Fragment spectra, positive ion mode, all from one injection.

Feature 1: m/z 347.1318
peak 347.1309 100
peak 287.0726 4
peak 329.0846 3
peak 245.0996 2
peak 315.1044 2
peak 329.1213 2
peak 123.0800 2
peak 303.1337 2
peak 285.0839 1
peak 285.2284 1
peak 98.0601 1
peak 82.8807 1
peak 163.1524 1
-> Ion formula probably C13H24NaO9+. A better scan would help confirm this. tR 1.2 min.

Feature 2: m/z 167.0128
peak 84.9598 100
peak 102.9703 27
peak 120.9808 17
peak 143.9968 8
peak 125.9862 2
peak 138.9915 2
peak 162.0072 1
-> Likely inorganic or metal-containing ion. tR 1.3 min.

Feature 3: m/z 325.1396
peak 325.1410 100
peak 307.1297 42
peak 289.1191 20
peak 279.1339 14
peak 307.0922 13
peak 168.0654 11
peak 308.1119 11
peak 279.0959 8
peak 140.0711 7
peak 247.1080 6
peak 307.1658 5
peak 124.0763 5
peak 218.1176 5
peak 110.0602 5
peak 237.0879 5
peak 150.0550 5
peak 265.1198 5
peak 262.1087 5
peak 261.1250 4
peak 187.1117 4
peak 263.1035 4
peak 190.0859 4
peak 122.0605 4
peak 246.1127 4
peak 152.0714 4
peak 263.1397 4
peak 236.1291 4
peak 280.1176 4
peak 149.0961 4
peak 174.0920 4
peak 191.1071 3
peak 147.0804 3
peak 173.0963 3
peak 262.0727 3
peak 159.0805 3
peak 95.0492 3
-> C15H21N2O6+; most likely C15H20N2O6 as [M+H]+. No structure assigned. tR 1.9 min.
Peak assignments: 95.0492: C6H7O+ | 110.0602: C6H8NO+ | 122.0605: C7H8NO+ | 124.0763: C7H10NO+ | 140.0711: C7H10NO2+ | 147.0804: C10H11O+ | 149.0961: C10H13O+ | 150.0550: C8H8NO2+ | 152.0714: C8H10NO2+ | 159.0805: C11H11O+ | 168.0654: C8H10NO3+ | 173.0963: C12H13O+ | 174.0920: C11H12NO+ | 187.1117: C13H15O+ | 190.0859: C11H12NO2+ | 191.1071: C12H15O2+ | 218.1176: C13H16NO2+ | 236.1291: C13H18NO3+ (C2H3NO3 lost) | 237.0879: C11H13N2O4+ (C4H8O2 lost) | 246.1127: C14H16NO3+ (CH5NO3 lost) | 247.1080: C13H15N2O3+ (C2H6O3 lost) | 263.1035: C13H15N2O4+ (C2H6O2 lost) | 263.1397: C14H19N2O3+ (CH2O3 lost) | 279.1339: C14H19N2O4+ (CH2O2 lost) | 280.1176: C14H18NO5+ (CH3NO lost) | 289.1191: C15H17N2O4+ (2 H2O lost) | 307.1297: C15H19N2O5+ (H2O lost) | 325.1410: C15H21N2O6+ (precursor)

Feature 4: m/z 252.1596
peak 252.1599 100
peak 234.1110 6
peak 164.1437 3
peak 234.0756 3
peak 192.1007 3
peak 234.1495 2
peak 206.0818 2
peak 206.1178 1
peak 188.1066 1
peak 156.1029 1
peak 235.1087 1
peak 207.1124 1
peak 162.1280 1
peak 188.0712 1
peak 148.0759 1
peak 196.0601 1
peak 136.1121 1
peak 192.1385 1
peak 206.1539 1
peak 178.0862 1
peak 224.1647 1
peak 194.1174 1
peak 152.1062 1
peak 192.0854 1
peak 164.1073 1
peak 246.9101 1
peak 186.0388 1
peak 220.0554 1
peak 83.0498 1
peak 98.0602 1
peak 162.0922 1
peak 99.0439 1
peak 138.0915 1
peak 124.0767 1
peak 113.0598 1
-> Ion formula probably C14H22NO3+. tR 1.9 min.

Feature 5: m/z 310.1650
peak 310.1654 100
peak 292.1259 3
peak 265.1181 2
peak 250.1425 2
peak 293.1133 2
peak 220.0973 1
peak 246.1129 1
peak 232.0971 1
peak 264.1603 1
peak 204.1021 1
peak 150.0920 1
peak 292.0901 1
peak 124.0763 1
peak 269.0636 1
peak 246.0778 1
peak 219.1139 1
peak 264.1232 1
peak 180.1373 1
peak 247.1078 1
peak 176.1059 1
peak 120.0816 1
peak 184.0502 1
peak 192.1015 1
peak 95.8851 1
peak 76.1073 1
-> Ion formula probably C16H24NO5+. Another ion of the same compound would help confirm this. tR 1.5 min.

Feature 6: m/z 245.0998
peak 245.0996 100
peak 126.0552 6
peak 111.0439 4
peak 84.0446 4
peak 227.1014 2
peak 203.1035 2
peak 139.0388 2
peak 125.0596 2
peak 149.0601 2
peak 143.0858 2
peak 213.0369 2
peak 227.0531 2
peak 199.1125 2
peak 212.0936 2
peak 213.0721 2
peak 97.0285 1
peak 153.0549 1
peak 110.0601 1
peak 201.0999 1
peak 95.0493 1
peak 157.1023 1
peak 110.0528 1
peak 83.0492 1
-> Ion formula probably C9H18NaO6+. A better scan would help confirm this. tR 1.0 min.

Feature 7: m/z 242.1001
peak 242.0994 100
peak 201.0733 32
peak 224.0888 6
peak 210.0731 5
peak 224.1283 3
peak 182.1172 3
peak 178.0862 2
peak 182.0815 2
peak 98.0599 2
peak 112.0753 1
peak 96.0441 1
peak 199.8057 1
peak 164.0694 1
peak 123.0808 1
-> Ion formula probably C9H17NNaO5+. A better scan would help confirm this. tR 1.0 min.
Peak assignments: 96.0441: C5H6NO+ | 98.0599: C5H8NO+ | 112.0753: C6H10NO+ | 182.0815: C9H12NO3+ (H5NaO2 lost) | 201.0733: C7H14NaO5+ (C2H3N lost) | 210.0731: C8H13NNaO4+ (CH4O lost) | 224.0888: C9H15NNaO4+ (H2O lost) | 242.0994: C9H17NNaO5+ (precursor)

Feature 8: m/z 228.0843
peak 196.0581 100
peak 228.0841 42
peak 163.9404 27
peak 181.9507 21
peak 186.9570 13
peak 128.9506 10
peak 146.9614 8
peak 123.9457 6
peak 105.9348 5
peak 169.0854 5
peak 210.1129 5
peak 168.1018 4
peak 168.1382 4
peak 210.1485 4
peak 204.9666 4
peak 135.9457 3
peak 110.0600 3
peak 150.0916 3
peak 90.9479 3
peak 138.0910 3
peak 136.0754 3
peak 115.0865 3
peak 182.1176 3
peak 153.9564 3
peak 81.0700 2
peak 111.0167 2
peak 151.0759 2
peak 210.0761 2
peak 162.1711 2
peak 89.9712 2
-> Ion formula probably C8H15NNaO5+. tR 1.4 min.
Peak assignments: 196.0581: C7H11NNaO4+ (CH4O lost) | 228.0841: C8H15NNaO5+ (precursor)

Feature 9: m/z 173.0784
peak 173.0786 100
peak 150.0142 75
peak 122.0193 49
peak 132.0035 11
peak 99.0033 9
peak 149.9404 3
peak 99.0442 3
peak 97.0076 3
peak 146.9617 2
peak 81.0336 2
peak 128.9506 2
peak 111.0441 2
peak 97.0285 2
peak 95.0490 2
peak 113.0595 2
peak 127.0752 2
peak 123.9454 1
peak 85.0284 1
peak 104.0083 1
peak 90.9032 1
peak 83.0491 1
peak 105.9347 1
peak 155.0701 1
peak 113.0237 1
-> Ion formula probably C6H14NaO4+. Some main peaks are unassigned, so the spectrum may be mixed. tR 1.0 min.

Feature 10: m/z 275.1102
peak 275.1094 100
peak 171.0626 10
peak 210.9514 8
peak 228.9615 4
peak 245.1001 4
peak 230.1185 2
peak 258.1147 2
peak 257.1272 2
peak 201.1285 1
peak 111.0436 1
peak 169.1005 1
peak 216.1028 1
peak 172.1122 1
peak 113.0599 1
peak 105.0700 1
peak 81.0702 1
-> C10H20NaO7+; most likely C10H20O7 as [M+Na]+. No structure assigned. tR 1.1 min.

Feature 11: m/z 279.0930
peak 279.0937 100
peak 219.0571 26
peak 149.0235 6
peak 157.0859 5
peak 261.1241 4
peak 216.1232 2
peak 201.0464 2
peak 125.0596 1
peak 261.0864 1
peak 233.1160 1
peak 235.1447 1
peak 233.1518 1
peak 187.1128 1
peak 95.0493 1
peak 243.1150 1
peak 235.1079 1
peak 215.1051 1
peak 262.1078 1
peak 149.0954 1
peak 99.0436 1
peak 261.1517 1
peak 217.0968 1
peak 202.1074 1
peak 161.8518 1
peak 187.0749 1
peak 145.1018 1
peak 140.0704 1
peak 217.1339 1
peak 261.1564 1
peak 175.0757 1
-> Ion formula probably C18H16OP+. tR 1.2 min.

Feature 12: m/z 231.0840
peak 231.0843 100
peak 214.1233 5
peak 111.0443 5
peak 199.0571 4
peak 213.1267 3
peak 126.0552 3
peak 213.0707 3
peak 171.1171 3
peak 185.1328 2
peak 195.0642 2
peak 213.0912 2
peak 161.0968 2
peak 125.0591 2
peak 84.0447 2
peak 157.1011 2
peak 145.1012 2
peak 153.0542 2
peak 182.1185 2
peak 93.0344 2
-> Composition C8H16NaO6+; not identified further. A better scan would help confirm this. tR 1.1 min.

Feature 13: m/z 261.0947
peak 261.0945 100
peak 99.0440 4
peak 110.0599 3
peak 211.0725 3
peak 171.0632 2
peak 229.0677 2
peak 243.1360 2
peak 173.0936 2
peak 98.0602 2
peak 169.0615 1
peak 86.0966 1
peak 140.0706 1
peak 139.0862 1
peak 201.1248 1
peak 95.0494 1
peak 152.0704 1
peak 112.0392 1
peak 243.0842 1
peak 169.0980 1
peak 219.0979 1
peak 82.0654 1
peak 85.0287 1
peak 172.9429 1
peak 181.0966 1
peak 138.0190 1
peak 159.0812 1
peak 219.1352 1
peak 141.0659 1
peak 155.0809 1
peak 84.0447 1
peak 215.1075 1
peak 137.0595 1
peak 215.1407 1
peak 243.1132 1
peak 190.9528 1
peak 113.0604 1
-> Mass differences fit H2O to 243.0842, CH4O to 229.0677. Fragments with one fitting formula: 152.0704 C8H10NO2+, 141.0659 C6H9N2O2+, 140.0706 C7H10NO2+, 139.0862 C7H11N2O+, 112.0392 C5H6NO2+, 110.0599 C6H8NO+, 99.0440 C5H7O2+, 98.0602 C5H8NO+, 95.0494 C6H7O+, 86.0966 C5H12N+, 85.0287 C4H5O2+, 84.0447 C4H6NO+, 82.0654 C5H8N+. Often a marker: 86.0966 (leucine or isoleucine immonium), 84.0447 (glutamate or glutamine fragment); isomers are possible. No formula scored well. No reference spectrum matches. tR 1.0 min.

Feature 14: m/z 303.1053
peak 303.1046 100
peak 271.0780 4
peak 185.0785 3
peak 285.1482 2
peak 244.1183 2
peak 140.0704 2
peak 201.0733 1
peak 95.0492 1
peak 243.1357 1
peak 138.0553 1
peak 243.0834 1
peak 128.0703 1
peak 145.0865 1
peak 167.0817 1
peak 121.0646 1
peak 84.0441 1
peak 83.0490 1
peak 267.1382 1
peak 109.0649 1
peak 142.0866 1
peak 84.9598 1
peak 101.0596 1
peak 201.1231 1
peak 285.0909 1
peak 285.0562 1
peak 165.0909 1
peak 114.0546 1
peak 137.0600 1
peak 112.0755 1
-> Mass differences fit C2H4O2 to 243.0834. Fragments with one fitting formula: 167.0817 C8H11N2O2+, 142.0866 C7H12NO2+, 140.0704 C7H10NO2+, 138.0553 C7H8NO2+, 137.0600 C8H9O2+, 128.0703 C6H10NO2+, 121.0646 C8H9O+, 114.0546 C5H8NO2+, 112.0755 C6H10NO+, 109.0649 C7H9O+, 101.0596 C5H9O2+, 95.0492 C6H7O+, 84.0441 C4H6NO+, 83.0490 C5H7O+. Often a marker: 84.0441 (glutamate or glutamine fragment); isomers are possible. No formula scored well. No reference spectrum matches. tR 1.0 min.

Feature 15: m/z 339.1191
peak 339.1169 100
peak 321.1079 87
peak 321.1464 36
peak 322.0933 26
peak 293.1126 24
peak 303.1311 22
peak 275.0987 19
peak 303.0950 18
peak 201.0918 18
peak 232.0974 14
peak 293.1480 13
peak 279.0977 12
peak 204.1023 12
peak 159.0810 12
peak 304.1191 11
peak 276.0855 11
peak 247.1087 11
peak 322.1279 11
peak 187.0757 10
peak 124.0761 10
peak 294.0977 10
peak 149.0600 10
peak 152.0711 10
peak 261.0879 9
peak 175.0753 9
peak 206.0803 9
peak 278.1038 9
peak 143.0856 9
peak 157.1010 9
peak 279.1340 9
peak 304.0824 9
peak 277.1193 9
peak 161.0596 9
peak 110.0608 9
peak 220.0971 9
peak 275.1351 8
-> C15H19N2O7+; most likely C15H18N2O7 as [M+H]+. No structure assigned. tR 1.9 min.
Peak assignments: 110.0608: C6H8NO+ | 124.0761: C7H10NO+ | 143.0856: C11H11+ | 149.0600: C9H9O2+ | 152.0711: C8H10NO2+ | 157.1010: C12H13+ | 159.0810: C11H11O+ | 161.0596: C10H9O2+ | 175.0753: C11H11O2+ | 187.0757: C12H11O2+ | 201.0918: C13H13O2+ | 204.1023: C12H14NO2+ | 206.0803: C11H12NO3+ | 220.0971: C12H14NO3+ | 232.0974: C13H14NO3+ | 247.1087: C13H15N2O3+ (C2H4O4 lost) | 261.0879: C13H13N2O4+ (C2H6O3 lost) | 277.1193: C14H17N2O4+ (CH2O3 lost) | 279.0977: C13H15N2O5+ (C2H4O2 lost) | 293.1126: C14H17N2O5+ (CH2O2 lost) | 294.0977: C14H16NO6+ (CH3NO lost) | 304.0824: C15H14NO6+ (H2O + NH3 lost) | 321.1079: C15H17N2O6+ (H2O lost) | 339.1169: C15H19N2O7+ (precursor)

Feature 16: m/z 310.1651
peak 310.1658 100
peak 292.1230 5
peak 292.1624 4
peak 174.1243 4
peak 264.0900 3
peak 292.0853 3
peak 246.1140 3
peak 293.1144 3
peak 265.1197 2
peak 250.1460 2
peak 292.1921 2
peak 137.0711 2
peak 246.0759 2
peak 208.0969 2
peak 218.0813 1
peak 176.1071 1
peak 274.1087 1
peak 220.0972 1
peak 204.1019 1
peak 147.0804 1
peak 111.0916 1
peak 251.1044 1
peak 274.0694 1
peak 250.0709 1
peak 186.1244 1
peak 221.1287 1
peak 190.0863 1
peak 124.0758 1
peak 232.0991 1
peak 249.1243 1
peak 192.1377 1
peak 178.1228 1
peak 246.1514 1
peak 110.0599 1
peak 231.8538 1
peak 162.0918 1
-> Composition C16H24NO5+; not identified further. Another ion of the same compound would help confirm this. tR 1.9 min.

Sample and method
Source given for the study: environmental samples
Mass spectrometer: Q Exactive
Preparation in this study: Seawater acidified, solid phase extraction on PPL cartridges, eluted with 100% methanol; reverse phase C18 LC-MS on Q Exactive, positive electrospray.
Extract: solid phase extraction (PPL), methanol
Method: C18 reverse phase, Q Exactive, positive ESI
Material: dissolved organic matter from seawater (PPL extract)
Dataset: Lab ETNP 2017 and 2018
Tags: DOM, marine metabolomes
